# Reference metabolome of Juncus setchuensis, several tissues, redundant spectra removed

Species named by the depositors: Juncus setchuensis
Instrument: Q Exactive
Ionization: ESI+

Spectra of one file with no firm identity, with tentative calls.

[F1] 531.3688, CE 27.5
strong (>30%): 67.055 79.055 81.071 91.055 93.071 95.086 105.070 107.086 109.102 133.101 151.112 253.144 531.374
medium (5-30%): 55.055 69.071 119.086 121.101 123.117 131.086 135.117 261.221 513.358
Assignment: Neutral losses: H2O to 513.358. By mass alone: 151.112 C10H15O+, 135.117 C10H15+, 133.101 C10H13+, 131.086 C10H11+, 123.117 C9H15+, 121.101 C9H13+, 119.086 C9H11+, 109.102 C8H13+, 107.086 C8H11+, 105.070 C8H9+, 95.086 C7H11+, 93.071 C7H9+, 91.055 C7H7+. Often a marker: 91.055 (benzyl or tropylium); isomers are possible.

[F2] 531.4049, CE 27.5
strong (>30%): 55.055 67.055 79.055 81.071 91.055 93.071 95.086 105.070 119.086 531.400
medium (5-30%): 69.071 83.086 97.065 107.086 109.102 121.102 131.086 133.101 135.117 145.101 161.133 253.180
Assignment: By mass alone: 161.133 C12H17+, 145.101 C11H13+, 135.117 C10H15+, 133.101 C10H13+, 131.086 C10H11+, 121.102 C9H13+, 119.086 C9H11+, 109.102 C8H13+, 107.086 C8H11+, 105.070 C8H9+, 97.065 C6H9O+, 95.086 C7H11+, 93.071 C7H9+, 91.055 C7H7+, 83.086 C6H11+. Often a marker: 91.055 (benzyl or tropylium); isomers are possible.

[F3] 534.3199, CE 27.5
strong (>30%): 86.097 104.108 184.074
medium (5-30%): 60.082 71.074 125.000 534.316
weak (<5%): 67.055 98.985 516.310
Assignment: Likely the lipid PC 18:2 (C26H48NO8P, [M+H]+).
Peak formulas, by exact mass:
60.082 C3H10N+
86.097 C5H12N+
104.108 C5H14NO+
125.000 C2H6O4P+
184.074 C5H15NO4P+
516.310 C26H47NO7P+ (H2O lost)
534.316 C26H49NO8P+ (precursor)

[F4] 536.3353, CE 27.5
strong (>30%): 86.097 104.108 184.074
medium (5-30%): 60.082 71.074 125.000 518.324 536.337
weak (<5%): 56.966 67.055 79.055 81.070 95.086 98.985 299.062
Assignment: A weak lead: LPC 18:2;O, C26H50NO8P, [M+H]+.
Peak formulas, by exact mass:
60.082 C3H10N+
67.055 C5H7+
86.097 C5H12N+
104.108 C5H14NO+
125.000 C2H6O4P+
184.074 C5H15NO4P+
518.324 C26H49NO7P+ (H2O lost)
536.337 C26H51NO8P+ (precursor)

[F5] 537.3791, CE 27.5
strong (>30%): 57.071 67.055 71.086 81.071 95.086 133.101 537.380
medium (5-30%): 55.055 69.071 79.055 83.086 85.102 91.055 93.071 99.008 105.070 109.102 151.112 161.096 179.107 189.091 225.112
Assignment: By mass alone: 151.112 C10H15O+, 133.101 C10H13+, 109.102 C8H13+, 105.070 C8H9+, 99.008 C4H3O3+, 95.086 C7H11+, 93.071 C7H9+, 91.055 C7H7+, 83.086 C6H11+. Often a marker: 91.055 (benzyl or tropylium); isomers are possible.

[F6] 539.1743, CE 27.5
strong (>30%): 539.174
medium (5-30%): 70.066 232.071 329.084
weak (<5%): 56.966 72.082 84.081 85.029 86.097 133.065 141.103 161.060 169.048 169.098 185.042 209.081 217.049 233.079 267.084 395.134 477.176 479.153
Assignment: Neutral losses: C2H4O2 to 479.153. By mass alone: 169.098 C8H13N2O2+, 141.103 C7H13N2O+, 84.081 C5H10N+. Often a marker: 84.081 (lysine or pipecolate immonium); isomers are possible.

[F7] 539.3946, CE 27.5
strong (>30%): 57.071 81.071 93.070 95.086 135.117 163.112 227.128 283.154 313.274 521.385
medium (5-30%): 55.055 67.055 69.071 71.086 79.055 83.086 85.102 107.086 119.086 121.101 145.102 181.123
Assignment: Tentative composition C31H55O7+.
Peak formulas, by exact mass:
55.055 C4H7+
57.071 C4H9+
67.055 C5H7+
69.071 C5H9+
71.086 C5H11+
79.055 C6H7+
81.071 C6H9+
83.086 C6H11+
85.102 C6H13+
93.070 C7H9+
95.086 C7H11+
107.086 C8H11+
119.086 C9H11+
121.101 C9H13+
135.117 C10H15+
145.102 C11H13+
163.112 C11H15O+
181.123 C11H17O2+
227.128 C12H19O4+
283.154 C15H23O5+
313.274 C19H37O3+
521.385 C31H53O6+ (H2O lost)

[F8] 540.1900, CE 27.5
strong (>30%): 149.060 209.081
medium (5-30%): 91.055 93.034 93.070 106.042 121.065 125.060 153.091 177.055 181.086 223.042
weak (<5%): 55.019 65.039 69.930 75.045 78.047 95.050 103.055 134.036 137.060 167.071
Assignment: By mass alone: 125.060 C7H9O2+, 121.065 C8H9O+, 93.070 C7H9+, 93.034 C6H5O+, 91.055 C7H7+. Candidate ion formulas, none certain: C25H34NO10S+ (95% of fragment height); C19H35NNaO15+ (95% of fragment height).

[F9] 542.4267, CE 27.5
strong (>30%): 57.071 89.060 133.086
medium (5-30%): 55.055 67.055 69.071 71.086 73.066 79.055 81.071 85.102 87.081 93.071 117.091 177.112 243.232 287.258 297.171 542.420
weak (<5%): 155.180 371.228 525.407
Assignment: [M+NH4]+ of C27H56O9; a weak lead is CCCCCCCCCCCOCCOCCOCCOCCOCCOCCOCCOCCO or something close to it. Class: Organooxygen compounds.
Candidates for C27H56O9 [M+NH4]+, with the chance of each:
CCCCCCCCCCCOCCOCCOCCOCCOCCOCCOCCOCCO (0.42)
not listed (0.58)
Peak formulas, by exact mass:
55.055 C4H7+
57.071 C4H9+
67.055 C5H7+
69.071 C5H9+
71.086 C5H11+
73.066 C4H9O+
79.055 C6H7+
81.071 C6H9+
85.102 C6H13+
87.081 C5H11O+
89.060 C4H9O2+
93.071 C7H9+
117.091 C6H13O2+
133.086 C6H13O3+
155.180 C11H23+
177.112 C8H17O4+
243.232 C15H31O2+
287.258 C17H35O3+
297.171 C16H25O5+
371.228 C16H35O9+

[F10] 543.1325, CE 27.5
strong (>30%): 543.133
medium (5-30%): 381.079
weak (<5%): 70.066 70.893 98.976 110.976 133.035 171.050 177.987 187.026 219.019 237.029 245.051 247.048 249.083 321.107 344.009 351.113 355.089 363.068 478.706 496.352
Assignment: Tentative composition C21H28NaO15+.

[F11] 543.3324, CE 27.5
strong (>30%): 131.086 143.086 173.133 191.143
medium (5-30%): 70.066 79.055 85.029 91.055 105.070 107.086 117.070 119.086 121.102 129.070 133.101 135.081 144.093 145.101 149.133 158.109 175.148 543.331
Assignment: By mass alone: 173.133 C13H17+, 149.133 C11H17+, 145.101 C11H13+, 143.086 C11H11+, 135.081 C9H11O+, 133.101 C10H13+, 131.086 C10H11+, 129.070 C10H9+, 121.102 C9H13+, 119.086 C9H11+, 117.070 C9H9+, 107.086 C8H11+, 105.070 C8H9+, 91.055 C7H7+. Often a marker: 91.055 (benzyl or tropylium); isomers are possible.

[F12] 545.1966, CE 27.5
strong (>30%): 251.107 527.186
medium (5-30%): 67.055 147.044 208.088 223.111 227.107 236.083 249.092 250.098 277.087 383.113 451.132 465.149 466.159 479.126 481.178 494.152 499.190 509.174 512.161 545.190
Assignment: Neutral losses: H2O to 527.186. Candidate ion formulas, none certain: C27H33N2O8S+ (89% of fragment height).

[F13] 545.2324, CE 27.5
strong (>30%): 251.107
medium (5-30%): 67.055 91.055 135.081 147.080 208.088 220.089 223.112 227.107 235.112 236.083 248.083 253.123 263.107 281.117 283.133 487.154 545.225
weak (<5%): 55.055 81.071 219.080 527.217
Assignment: Candidate ion formulas, none certain: C36H33O5+ (78% of fragment height); C28H37N2O7S+ (86% of fragment height). If C36H33O5+: peaks explained: 487.154 C32H23O5+, 283.133 C18H19O3+, 281.117 C18H17O3+, 263.107 C18H15O2+, 253.123 C17H17O2+, 251.107 C17H15O2+, 235.112 C17H15O+, 227.107 C15H15O2+, 223.112 C16H15O+, 219.080 C16H11O+, 147.080 C10H11O+, 135.081 C9H11O+, 91.055 C7H7+, 67.055 C5H7+.

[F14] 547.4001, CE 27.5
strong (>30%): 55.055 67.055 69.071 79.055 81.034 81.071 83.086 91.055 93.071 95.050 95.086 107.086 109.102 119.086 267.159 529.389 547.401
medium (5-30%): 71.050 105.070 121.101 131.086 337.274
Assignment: Tentative composition C33H55O6+.
Peak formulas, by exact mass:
55.055 C4H7+
67.055 C5H7+
69.071 C5H9+
71.050 C4H7O+
79.055 C6H7+
81.034 C5H5O+
81.071 C6H9+
83.086 C6H11+
91.055 C7H7+
93.071 C7H9+
95.050 C6H7O+
95.086 C7H11+
105.070 C8H9+
107.086 C8H11+
109.102 C8H13+
119.086 C9H11+
121.101 C9H13+
131.086 C10H11+
267.159 C15H23O4+
337.274 C21H37O3+
529.389 C33H53O5+ (H2O lost)
547.401 C33H55O6+ (precursor)

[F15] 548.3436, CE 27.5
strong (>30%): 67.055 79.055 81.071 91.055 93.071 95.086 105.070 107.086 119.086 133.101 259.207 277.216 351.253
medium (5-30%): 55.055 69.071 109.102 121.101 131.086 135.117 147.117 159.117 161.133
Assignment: A weak lead: MGMG 18:3;O, C27H46O10, [M+NH4]+.
Peak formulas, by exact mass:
55.055 C4H7+
67.055 C5H7+
69.071 C5H9+
79.055 C6H7+
81.071 C6H9+
91.055 C7H7+
93.071 C7H9+
95.086 C7H11+
105.070 C8H9+
107.086 C8H11+
109.102 C8H13+
119.086 C9H11+
121.101 C9H13+
131.086 C10H11+
133.101 C10H13+
135.117 C10H15+
147.117 C11H15+
159.117 C12H15+
161.133 C12H17+
259.207 C18H27O+
277.216 C18H29O2+
351.253 C21H35O4+
